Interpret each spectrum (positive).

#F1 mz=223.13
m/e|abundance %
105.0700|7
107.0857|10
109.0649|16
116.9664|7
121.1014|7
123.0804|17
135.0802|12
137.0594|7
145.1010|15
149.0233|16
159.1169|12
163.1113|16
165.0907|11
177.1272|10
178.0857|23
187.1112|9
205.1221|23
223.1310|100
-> No confident formula. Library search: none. tR 2.2 min.

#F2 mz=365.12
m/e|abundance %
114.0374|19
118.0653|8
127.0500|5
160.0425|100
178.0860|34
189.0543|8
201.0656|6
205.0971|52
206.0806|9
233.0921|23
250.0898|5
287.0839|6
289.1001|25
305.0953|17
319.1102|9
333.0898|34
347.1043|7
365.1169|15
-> Small ions: 127.0500 C5H7N2O2+, 118.0653 C8H8N+. No confident formula. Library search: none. tR 2.3 min.

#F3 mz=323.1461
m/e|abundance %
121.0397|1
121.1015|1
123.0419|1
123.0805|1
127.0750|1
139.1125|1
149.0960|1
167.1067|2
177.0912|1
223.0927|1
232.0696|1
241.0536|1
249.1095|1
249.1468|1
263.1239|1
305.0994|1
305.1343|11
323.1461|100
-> Small ions: 149.0960 C10H13O+, 123.0805 C8H11O+. No confident formula. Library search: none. tR 2.2 min.

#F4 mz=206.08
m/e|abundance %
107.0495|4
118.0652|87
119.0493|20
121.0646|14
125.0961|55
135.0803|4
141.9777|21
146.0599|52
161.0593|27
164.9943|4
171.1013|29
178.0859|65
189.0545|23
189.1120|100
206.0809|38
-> Small ions: 125.0961 C8H13O+, 121.0646 C8H9O+, 118.0652 C8H8N+. No confident formula. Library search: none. tR 2.3 min.

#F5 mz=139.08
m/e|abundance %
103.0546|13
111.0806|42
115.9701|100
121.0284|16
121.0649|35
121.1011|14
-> No confident formula. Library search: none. tR 2.2 min.

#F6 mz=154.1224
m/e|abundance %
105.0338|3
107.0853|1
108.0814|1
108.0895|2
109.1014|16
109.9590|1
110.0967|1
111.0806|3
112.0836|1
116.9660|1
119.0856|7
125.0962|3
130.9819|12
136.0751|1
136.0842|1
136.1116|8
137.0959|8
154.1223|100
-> Small ions: 137.0959 C9H13O+, 136.1116 C9H14N+, 125.0962 C8H13O+, 111.0806 C7H11O+, 110.0967 C7H12N+, 109.1014 C8H13+, 107.0853 C8H11+. No confident formula. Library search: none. tR 2.2 min.

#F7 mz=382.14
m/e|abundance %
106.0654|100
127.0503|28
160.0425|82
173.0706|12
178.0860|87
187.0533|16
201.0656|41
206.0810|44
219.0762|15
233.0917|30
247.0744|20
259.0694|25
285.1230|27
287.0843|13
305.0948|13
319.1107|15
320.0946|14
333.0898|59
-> Small ions: 127.0503 C5H7N2O2+, 106.0654 C7H8N+. No confident formula. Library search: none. tR 2.3 min.

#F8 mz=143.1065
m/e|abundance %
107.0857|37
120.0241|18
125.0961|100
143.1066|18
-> Small ions: 125.0961 C8H13O+. No confident formula. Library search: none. tR 2.3 min.

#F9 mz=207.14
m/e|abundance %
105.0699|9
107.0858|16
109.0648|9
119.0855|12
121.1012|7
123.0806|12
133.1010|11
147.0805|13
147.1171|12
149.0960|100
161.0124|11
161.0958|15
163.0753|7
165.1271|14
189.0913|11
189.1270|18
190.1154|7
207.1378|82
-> Small ions: 147.1171 C11H15+, 123.0806 C8H11O+, 107.0858 C8H11+, 105.0699 C8H9+. No confident formula. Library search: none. tR 2.3 min.

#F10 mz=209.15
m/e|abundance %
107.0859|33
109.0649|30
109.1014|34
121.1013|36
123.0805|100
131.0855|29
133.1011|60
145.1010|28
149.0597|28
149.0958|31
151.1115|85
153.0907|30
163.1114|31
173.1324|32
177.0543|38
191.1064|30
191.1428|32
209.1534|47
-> Small ions: 163.1114 C11H15O+, 149.0958 C10H13O+. No confident formula. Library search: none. tR 2.1 min.

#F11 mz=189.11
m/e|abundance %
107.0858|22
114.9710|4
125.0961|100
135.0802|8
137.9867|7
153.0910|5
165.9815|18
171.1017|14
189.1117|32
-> No confident formula. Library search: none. tR 2.2 min.

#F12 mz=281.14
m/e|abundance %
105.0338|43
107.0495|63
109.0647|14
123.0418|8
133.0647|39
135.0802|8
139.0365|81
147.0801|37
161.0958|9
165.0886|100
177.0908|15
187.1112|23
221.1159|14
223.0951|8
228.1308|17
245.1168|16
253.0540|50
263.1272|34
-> Small ions: 135.0802 C9H11O+, 109.0647 C7H9O+, 107.0495 C7H7O+. No confident formula. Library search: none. tR 2.3 min.

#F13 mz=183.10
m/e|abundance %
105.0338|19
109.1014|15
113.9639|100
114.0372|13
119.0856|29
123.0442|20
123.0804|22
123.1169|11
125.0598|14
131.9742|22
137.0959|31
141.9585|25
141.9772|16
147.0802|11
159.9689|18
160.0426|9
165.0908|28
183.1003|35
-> Small ions: 137.0959 C9H13O+, 125.0598 C7H9O2+, 123.1169 C9H15+, 123.0804 C8H11O+, 123.0442 C7H7O2+, 119.0856 C9H11+, 109.1014 C8H13+. No confident formula. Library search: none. tR 2.2 min.

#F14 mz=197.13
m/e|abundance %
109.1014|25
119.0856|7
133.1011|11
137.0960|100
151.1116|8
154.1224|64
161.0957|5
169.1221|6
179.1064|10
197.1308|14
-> Small ions: 169.1221 C10H17O2+, 154.1224 C9H16NO+, 151.1116 C10H15O+, 137.0960 C9H13O+, 133.1011 C10H13+, 119.0856 C9H11+, 109.1014 C8H13+. No confident formula. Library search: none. tR 2.2 min.

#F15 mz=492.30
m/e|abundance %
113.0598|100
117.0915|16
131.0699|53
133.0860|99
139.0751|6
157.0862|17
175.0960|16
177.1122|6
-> Small ions: 157.0862 C8H13O3+, 133.0860 C6H13O3+, 117.0915 C6H13O2+, 113.0598 C6H9O2+. Often a marker: 133.0860 (polyethylene glycol unit); isomers are possible. No confident formula. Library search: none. tR 2.3 min.

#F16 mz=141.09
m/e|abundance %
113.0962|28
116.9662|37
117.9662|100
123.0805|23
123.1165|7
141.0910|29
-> Small ions: 123.0805 C8H11O+, 113.0962 C7H13O+. No confident formula. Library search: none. tR 2.2 min.

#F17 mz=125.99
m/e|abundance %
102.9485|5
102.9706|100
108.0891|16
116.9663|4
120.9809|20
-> Likely inorganic or metal-containing ion. Estimated probability 0.80. tR 2.3 min.

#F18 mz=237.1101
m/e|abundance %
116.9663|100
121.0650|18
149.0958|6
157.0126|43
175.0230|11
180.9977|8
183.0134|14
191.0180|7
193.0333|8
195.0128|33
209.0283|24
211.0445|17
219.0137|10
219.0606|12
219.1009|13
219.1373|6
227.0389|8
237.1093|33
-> Small ions: 149.0958 C10H13O+. No confident formula. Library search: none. tR 2.2 min.

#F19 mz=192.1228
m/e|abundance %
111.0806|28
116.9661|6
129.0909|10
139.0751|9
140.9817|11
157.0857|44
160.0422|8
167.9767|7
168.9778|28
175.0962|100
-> Small ions: 129.0909 C7H13O2+. No confident formula. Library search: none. tR 2.2 min.

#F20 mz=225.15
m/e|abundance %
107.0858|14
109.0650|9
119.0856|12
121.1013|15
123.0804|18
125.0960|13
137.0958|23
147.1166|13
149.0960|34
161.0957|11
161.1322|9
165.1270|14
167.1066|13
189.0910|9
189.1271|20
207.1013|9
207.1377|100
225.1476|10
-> Small ions: 161.1322 C12H17+, 149.0960 C10H13O+, 147.1166 C11H15+, 137.0958 C9H13O+, 125.0960 C8H13O+, 123.0804 C8H11O+, 119.0856 C9H11+, 109.0650 C7H9O+, 107.0858 C8H11+. No confident formula. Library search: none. tR 2.3 min.

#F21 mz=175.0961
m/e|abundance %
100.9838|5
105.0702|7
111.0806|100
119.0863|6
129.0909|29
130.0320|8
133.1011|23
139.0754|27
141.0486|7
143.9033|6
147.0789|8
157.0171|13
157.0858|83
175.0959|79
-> Small ions: 157.0858 C8H13O3+, 129.0909 C7H13O2+, 111.0806 C7H11O+. No confident formula. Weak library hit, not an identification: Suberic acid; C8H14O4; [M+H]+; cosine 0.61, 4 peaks. tR 2.2 min.

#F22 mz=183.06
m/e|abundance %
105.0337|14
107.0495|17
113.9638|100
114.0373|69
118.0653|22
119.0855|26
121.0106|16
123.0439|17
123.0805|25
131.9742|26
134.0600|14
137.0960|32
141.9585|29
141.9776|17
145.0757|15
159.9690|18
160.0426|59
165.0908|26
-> Small ions: 123.0805 C8H11O+, 118.0653 C8H8N+, 107.0495 C7H7O+. No confident formula. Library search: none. tR 2.3 min.

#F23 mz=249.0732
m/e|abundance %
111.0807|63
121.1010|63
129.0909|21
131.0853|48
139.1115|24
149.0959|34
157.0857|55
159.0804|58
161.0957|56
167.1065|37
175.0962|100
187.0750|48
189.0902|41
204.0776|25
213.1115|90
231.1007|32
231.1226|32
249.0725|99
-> Small ions: 157.0857 C8H13O3+, 149.0959 C10H13O+, 129.0909 C7H13O2+, 111.0807 C7H11O+. No confident formula. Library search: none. tR 2.2 min.

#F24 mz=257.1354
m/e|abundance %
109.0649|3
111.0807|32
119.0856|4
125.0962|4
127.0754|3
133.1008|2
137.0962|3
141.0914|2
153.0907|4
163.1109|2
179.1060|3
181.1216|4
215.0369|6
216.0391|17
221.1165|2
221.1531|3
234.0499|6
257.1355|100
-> Small ions: 133.1008 C10H13+, 119.0856 C9H11+. No confident formula. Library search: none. tR 2.2 min.

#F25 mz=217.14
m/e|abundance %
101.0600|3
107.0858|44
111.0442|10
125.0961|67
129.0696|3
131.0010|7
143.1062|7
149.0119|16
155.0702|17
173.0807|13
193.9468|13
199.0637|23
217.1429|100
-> No confident formula. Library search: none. tR 2.2 min.

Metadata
Organisms in the study include: Homo sapiens, Felis catus
MS platform: qExactive
Study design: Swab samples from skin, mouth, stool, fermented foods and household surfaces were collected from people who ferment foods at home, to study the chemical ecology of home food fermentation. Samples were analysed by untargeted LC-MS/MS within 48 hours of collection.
Extract: 70% methanol swab extract
Method: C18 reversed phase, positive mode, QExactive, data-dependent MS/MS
Title: Fermentation Festival Samples GNPS
Accession: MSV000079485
